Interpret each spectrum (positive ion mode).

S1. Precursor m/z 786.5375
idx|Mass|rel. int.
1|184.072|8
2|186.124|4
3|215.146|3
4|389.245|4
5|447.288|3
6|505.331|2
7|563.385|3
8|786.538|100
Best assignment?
Ion formula probably C46H77NO7P+. This scan alone may not settle the call. Eluted at 10.1 min.
Assigned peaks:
m/z 563.385 C33H56O5P+
m/z 786.538 C46H77NO7P+ (precursor)

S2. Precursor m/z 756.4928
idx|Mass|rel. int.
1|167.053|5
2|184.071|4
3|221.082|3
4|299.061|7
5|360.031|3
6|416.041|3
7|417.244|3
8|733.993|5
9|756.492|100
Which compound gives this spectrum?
Ion formula probably C44H71NO7P+. This scan alone may not settle the call. Eluted at 10.3 min.

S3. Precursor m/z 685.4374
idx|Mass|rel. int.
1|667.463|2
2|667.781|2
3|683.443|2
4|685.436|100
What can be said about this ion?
Ion formula probably C42H63NaO4P+. This ion alone may not settle the call. Eluted at 11.8 min.

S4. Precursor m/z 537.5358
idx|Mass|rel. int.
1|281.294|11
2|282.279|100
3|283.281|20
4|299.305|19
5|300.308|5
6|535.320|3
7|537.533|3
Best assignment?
[M+H]+ of C34H68N2O2; a weak lead is N-[2-(hexadecanoylamino)ethyl]hexadecanamide, CCCCCCCCCCCCCCCC(=O)NCCNC(=O)CCCCCCCCCCCCCCC or something close to it. Likely class: Fatty Acyls. Eluted at 12.0 min.
Candidates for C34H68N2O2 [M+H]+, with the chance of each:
N-[2-(hexadecanoylamino)ethyl]hexadecanamide, CCCCCCCCCCCCCCCC(=O)NCCNC(=O)CCCCCCCCCCCCCCC 68%
none of these 32%
Assigned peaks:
m/z 281.294 C18H37N2+
m/z 282.279 C18H36NO+
m/z 299.305 C18H39N2O+
m/z 537.533 C34H69N2O2+ (precursor)

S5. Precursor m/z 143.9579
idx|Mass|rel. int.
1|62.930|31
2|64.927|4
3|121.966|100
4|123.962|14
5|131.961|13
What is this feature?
Likely inorganic or metal-containing ion. Eluted at 12.0 min.

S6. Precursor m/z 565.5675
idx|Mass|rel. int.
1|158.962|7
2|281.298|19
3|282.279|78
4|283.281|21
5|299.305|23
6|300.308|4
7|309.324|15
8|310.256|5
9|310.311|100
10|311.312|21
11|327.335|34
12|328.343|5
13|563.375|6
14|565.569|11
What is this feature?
[M+H]+ of C36H72N2O2; a weak lead is N-[2-(hexadecanoylamino)ethyl]octadecanamide, CCCCCCCCCCCCCCCCCC(=O)NCCNC(=O)CCCCCCCCCCCCCCC or something close to it. This scan alone may not settle the call. Eluted at 13.1 min.
Candidates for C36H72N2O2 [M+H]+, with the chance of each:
N-[2-(hexadecanoylamino)ethyl]octadecanamide, CCCCCCCCCCCCCCCCCC(=O)NCCNC(=O)CCCCCCCCCCCCCCC 54%
none of these 46%
Assigned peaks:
m/z 282.279 C18H36NO+
m/z 299.305 C18H39N2O+
m/z 309.324 C20H41N2+
m/z 310.311 C20H40NO+
m/z 565.569 C36H73N2O2+ (precursor)

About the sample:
Acquired on: maXis
Run type: blank
Method: C18 RP-UHPLC, positive, maXis Impact
Study: GFOP - Food - Plate7 cheese
